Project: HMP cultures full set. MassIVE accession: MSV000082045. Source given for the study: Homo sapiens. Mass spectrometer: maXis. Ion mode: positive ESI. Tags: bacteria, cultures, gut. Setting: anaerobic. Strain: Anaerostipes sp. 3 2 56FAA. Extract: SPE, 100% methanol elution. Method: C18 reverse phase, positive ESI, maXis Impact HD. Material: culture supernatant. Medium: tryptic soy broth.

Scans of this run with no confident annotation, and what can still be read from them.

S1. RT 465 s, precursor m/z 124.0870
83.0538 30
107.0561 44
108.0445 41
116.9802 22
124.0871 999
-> C6H10N3+; most likely C6H9N3 as [M+H]+. No structure assigned.

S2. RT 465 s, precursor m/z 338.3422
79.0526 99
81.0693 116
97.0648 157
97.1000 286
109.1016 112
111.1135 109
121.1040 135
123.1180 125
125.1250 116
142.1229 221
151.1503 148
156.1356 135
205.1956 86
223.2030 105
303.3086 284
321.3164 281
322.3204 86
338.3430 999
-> C22H44NO+; most likely C22H43NO as [M+H]+. No structure assigned.

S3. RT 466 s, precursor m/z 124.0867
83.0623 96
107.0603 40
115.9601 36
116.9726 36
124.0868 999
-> Ion formula probably C6H10N3+. A better scan would help confirm this.

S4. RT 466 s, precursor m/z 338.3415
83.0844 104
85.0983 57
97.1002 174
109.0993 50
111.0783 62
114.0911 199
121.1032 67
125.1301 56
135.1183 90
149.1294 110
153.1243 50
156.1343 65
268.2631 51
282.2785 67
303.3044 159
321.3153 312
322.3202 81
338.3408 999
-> C22H44NO+; most likely C22H43NO as [M+H]+. No structure assigned.
Annotated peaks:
83.0844 C6H11+
97.1002 C7H13+
114.0911 C6H12NO+
268.2631 C17H34NO+ (loss of C5H10)
282.2785 C18H36NO+ (loss of C4H8)
303.3044 C22H39+ (loss of H2O + NH3)
321.3153 C22H41O+ (loss of NH3)
338.3408 precursor

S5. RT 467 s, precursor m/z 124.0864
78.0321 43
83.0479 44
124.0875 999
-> C6H10N3+; most likely C6H9N3 as [M+H]+. No structure assigned. A better scan would help confirm this.
Ranked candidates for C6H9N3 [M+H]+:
benzene-1,3,5-triamine, Nc1cc(N)cc(N)c1 26%
4-ethenylpyrrole-2,2-diamine, C=CC1=CC(N)(N)N=C1 3%
benzene-1,2,4-triamine, Nc1ccc(N)c(N)c1 3%
other 68%

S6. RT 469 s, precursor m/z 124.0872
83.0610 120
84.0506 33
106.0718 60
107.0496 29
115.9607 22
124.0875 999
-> Ion formula probably C6H10N3+.

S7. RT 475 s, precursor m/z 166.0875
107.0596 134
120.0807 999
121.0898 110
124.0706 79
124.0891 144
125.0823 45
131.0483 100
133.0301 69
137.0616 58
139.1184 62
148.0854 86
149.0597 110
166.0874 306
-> Formula candidates: C9H12NO2+ 0.71. Top candidate: [M+H]+ of C9H11NO2. If C9H12NO2+: fragments: 149.0597 C9H9O2+, 131.0483 C9H7O+.

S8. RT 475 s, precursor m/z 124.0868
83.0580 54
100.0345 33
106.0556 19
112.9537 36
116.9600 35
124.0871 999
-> Ion formula probably C6H10N3+.
